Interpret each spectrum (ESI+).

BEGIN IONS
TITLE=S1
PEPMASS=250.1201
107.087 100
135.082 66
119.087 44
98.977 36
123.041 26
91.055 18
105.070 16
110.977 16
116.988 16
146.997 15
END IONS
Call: By mass alone: 119.087 C9H11+, 107.087 C8H11+, 91.055 C7H7+. Commonly read as 91.055 (benzyl or tropylium), though other structures fit. Candidate ion formulas, none certain: C12H16N3O3+ (score 0.10, explains 46%). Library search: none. Elutes at 5.7 min.

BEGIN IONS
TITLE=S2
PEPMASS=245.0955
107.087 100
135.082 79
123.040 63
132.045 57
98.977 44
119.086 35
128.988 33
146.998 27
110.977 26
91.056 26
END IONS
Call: By mass alone: 107.087 C8H11+, 91.056 C7H7+. Commonly read as 91.056 (benzyl or tropylium), though other structures fit. No confident formula. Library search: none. Elutes at 5.7 min.

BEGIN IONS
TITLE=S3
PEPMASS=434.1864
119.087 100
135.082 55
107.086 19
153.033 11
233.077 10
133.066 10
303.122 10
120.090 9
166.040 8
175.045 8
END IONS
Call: By mass alone: 119.087 C9H11+, 107.086 C8H11+. No confident formula. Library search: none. Elutes at 5.8 min.

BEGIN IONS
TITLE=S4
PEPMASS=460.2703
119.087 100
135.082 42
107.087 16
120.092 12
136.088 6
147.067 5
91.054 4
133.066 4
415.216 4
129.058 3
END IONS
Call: By mass alone: 119.087 C9H11+, 107.087 C8H11+. No confident formula. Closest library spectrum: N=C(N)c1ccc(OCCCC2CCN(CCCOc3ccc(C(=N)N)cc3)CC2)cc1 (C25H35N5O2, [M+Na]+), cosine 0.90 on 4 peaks; too weak to name it. Elutes at 5.8 min.

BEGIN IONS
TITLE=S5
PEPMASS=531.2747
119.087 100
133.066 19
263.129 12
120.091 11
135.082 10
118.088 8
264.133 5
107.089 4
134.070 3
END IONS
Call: By mass alone: 119.087 C9H11+, 118.088 C5H12NO2+. Candidate ion formulas, none certain: C25H43N2O8S+ (score 0.09, explains 94%). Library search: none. Elutes at 5.8 min.

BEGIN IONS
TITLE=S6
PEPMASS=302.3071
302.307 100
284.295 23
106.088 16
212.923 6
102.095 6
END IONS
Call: Composition C18H40NO2+; not identified further. A better scan would help confirm this. Elutes at 5.9 min.

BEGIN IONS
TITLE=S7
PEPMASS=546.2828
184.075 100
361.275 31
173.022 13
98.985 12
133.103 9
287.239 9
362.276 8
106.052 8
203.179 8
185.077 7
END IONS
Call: Fragments: 361.275 C23H37O3+, 184.075 C5H15NO4P+. A weak lead: LPS 20:4, C26H44NO9P, [M+H]+. (p = 0.56). Elutes at 6.1 min.

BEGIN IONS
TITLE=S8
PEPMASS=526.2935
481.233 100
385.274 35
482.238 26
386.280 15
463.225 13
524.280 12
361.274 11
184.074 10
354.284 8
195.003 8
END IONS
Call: Best ion formula, uncertain: C27H45NO7P+. A better scan would help confirm this. Elutes at 6.2 min.

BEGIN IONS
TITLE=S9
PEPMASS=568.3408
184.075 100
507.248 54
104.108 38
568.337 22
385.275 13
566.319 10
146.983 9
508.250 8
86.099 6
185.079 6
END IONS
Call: Probably LPC 22:6, C30H50NO7P, as [M+H]+. A better scan would help confirm this. (p = 0.79). Elutes at 6.3 min.

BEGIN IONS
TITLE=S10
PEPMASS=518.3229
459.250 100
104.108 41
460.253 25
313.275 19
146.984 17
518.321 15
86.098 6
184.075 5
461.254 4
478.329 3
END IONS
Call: Main product ions: 313.275 C19H37O3+, 146.984 C2H5NaO4P+, 104.108 C5H14NO+. Composition C24H50NNaO7P+; not identified further. Elutes at 6.4 min.

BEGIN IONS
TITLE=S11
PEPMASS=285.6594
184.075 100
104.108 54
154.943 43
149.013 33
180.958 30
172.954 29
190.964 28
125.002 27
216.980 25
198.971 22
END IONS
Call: Reads as inorganic or metal-containing ion. A better scan would help confirm this. (p = 0.66). Elutes at 6.4 min.

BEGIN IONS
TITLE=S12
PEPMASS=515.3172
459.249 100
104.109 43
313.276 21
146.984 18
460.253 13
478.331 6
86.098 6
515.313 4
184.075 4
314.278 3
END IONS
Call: By mass alone: 104.109 C5H14NO+, 86.098 C5H12N+. Commonly read as 104.109 (choline), though other structures fit. No confident formula. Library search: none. Elutes at 6.5 min.

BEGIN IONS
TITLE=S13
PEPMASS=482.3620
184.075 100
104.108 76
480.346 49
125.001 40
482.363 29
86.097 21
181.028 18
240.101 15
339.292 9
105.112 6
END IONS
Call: Probably LPC O-16:0, C24H52NO6P, as [M+H]+. (p = 0.75). Elutes at 6.6 min.

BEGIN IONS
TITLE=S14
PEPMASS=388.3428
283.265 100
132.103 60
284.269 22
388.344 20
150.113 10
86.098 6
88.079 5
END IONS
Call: Fragments: 283.265 C18H35O2+, 150.113 C6H16NO3+, 132.103 C6H14NO2+, 86.098 C5H12N+. Likely 2-[bis(2-hydroxyethyl)amino]ethyl hexadecanoate, CCCCCCCCCCCCCCCC(=O)OCCN(CCO)CCO or a close isomer (C22H45NO4, [M+H]+). Class: Fatty Acyls. (p = 0.71). Elutes at 6.7 min.
Structure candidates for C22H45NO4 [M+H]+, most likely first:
- 2-[bis(2-hydroxyethyl)amino]ethyl hexadecanoate, CCCCCCCCCCCCCCCC(=O)OCCN(CCO)CCO, p=0.71
- none of these, p=0.29

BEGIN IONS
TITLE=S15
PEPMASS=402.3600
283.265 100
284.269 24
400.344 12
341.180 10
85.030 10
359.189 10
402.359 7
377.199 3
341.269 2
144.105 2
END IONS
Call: [M]+ of C23H48NO4; a weak lead is 2-hexadecanoyloxyethyl-bis(2-hydroxyethyl)-methylazanium, CCCCCCCCCCCCCCCC(=O)OCC[N+](C)(CCO)CCO or something close to it. A better scan would help confirm this. (p = 0.63). Elutes at 6.8 min.
Structure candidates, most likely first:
- 2-hexadecanoyloxyethyl-bis(2-hydroxyethyl)-methylazanium, CCCCCCCCCCCCCCCC(=O)OCC[N+](C)(CCO)CCO as [M]+, p=0.63
- 2-[2-[2-(methylamino)ethoxy]ethoxy]ethyl hexadecanoate, CCCCCCCCCCCCCCCC(=O)OCCOCCOCCNC as [M+H]+, p=0.04
- none of these, p=0.33

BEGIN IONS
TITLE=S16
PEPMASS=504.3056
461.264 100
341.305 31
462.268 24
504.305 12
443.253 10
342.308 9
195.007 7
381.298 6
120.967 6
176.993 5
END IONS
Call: Composition C23H48NNaO7P+; not identified further. A better scan would help confirm this. Elutes at 7.0 min.

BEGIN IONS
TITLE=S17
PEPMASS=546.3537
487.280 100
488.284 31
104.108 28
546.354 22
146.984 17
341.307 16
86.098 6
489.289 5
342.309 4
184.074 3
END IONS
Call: Assigned ions: 341.307 C21H41O3+, 146.984 C2H5NaO4P+, 104.108 C5H14NO+, 86.098 C5H12N+. A weak lead: LPC 18:0, C26H54NO7P, [M+Na]+. Elutes at 7.0 min.

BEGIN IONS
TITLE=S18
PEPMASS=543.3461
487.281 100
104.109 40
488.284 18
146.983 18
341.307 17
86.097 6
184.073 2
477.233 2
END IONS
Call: A weak lead: LPS 18:0, C24H48NO9P, [M+NH4]+. This ion alone may not settle the call. (p = 0.63). Elutes at 7.1 min.

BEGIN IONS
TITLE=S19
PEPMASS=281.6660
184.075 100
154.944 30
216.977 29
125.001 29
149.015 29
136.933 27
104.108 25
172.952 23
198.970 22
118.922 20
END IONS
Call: Reads as inorganic or metal-containing ion. A better scan would help confirm this. (p = 0.57). Elutes at 7.1 min.

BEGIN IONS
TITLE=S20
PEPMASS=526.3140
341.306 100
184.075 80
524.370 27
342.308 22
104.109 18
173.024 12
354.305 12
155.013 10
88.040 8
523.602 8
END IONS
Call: Assigned ions: 354.305 C21H40NO3+, 341.306 C21H41O3+, 184.075 C5H15NO4P+, 104.109 C5H14NO+, 88.040 C3H6NO2+. A weak lead: LPS 18:0, C24H48NO9P, [M+H]+. (p = 0.57). Elutes at 7.3 min.

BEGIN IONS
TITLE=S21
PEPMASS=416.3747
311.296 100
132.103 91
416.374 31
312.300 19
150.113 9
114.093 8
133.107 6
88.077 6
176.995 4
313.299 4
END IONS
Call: Assigned ions: 311.296 C20H39O2+, 150.113 C6H16NO3+, 132.103 C6H14NO2+, 114.093 C6H12NO+, 88.077 C4H10NO+. [M+H]+ of C24H49NO4; a weak lead is CCCCCCCCCCCCCCCCCC(=O)OCCN(CCO)CCO or something close to it. Class: Fatty Acyls. (p = 0.63). Elutes at 7.3 min.
Structure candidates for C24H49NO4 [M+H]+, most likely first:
- CCCCCCCCCCCCCCCCCC(=O)OCCN(CCO)CCO, p=0.63
- none of these, p=0.37

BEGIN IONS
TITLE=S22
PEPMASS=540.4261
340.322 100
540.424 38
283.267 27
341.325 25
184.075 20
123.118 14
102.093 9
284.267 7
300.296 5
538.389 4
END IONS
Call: Composition C31H58NO6+; not identified further. A better scan would help confirm this. Elutes at 7.3 min.

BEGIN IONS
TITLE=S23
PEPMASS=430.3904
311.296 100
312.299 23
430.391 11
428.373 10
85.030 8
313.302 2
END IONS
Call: Assigned ions: 311.296 C20H39O2+, 85.030 C4H5O2+. [M]+ of C25H52NO4; a weak lead is bis(2-hydroxyethyl)-methyl-(2-octadecanoyloxyethyl)azanium, CCCCCCCCCCCCCCCCCC(=O)OCC[N+](C)(CCO)CCO or something close to it. (p = 0.61). Elutes at 7.4 min.
Structure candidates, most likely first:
- bis(2-hydroxyethyl)-methyl-(2-octadecanoyloxyethyl)azanium, CCCCCCCCCCCCCCCCCC(=O)OCC[N+](C)(CCO)CCO as [M]+, p=0.61
- 2-(2-prop-2-enoxyethoxy)ethyl octadecanoate, C=CCOCCOCCOC(=O)CCCCCCCCCCCCCCCCC as [M+NH4]+, p=0.04
- 2-[2-[2-(methylamino)ethoxy]ethoxy]ethyl octadecanoate, CCCCCCCCCCCCCCCCCC(=O)OCCOCCOCCNC as [M+H]+, p=0.03
- none of these, p=0.32

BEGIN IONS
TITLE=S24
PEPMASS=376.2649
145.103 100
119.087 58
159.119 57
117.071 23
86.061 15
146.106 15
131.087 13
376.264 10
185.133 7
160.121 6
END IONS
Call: Peaks explained: 145.103 C11H13+, 119.087 C9H11+. Best ion formula, uncertain: C26H34NO+. (p = 0.58). Elutes at 7.5 min.

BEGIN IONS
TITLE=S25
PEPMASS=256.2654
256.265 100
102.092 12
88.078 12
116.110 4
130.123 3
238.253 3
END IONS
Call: Composition C16H34NO+; not identified further. A better scan would help confirm this. Elutes at 7.7 min.

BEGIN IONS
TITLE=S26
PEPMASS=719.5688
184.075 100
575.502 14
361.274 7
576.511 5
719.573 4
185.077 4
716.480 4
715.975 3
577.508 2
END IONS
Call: Likely formula C39H79N2O7P ([M+H]+, ion C39H80N2O7P+). (p = 0.78). Elutes at 7.8 min.

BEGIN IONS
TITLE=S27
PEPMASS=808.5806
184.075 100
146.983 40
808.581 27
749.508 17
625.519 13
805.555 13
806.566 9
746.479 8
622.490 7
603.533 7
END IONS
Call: A weak lead: PC 38:6, C46H80NO8P, [M+H]+. What was isolated is the M+2 isotope of that ion. (p = 0.64). Elutes at 8.4 min.

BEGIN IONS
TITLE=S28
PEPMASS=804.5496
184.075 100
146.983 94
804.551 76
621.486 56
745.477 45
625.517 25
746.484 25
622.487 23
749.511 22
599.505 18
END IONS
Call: No confident formula. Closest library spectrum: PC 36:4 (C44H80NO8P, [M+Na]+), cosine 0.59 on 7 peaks; too weak to name it. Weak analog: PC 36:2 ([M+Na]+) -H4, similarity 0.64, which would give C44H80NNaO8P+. Elutes at 8.4 min.

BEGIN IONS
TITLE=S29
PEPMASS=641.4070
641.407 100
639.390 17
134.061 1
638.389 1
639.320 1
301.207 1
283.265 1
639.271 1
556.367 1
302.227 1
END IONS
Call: Best ion formula, uncertain: C36H58NaO8+. A better scan would help confirm this. Elutes at 8.4 min.

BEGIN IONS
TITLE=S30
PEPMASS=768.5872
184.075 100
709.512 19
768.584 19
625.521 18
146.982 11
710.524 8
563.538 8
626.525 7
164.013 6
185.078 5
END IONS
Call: A weak lead: PC O-36:4, C44H82NO7P, [M+H]+. A better scan would help confirm this. (p = 0.62). Elutes at 8.5 min.

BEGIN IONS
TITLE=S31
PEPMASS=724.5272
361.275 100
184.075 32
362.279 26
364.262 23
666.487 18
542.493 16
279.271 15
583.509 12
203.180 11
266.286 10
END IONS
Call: Precursor loses C2H8NO4P to 583.509. Fragments: 279.271 C19H35O+, 266.286 C18H36N+, 184.075 C5H15NO4P+. Composition C41H75NO7P+; not identified further. Elutes at 8.6 min.

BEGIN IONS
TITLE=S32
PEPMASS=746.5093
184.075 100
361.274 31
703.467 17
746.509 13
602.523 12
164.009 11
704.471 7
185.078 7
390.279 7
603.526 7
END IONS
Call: Assigned ions: 602.523 C38H68NO4+, 361.274 C21H38NaO3+, 164.009 C2H8NNaO4P+. Best ion formula, uncertain: C41H74NNaO7P+. (p = 0.59). Elutes at 8.7 min.

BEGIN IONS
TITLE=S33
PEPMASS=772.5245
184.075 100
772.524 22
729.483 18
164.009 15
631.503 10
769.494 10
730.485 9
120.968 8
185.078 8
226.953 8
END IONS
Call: Best ion formula, uncertain: C43H76NNaO7P+. Class: Glycerophospholipids. This ion alone may not settle the call. (p = 0.88). Elutes at 8.8 min.

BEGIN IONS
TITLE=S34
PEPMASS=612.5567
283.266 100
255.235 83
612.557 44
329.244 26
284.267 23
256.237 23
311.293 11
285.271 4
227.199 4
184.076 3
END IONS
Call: Candidate ion formulas, none certain: C37H74NO5+ (score 0.59, explains 48%). If C37H74NO5+: main product ions: 283.266 C18H35O2+, 255.235 C16H31O2+. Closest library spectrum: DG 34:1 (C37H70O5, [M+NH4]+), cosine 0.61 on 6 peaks; too weak to name it. Elutes at 9.0 min.

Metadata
Species: Mus musculus
Acquired on: impact
Preparation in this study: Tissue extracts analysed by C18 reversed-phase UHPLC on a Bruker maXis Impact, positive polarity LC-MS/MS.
Sample metadata: method: C18 RP-UHPLC positive maXis Impact; treatment: Trichomonas colonization; material: cervix
Keywords: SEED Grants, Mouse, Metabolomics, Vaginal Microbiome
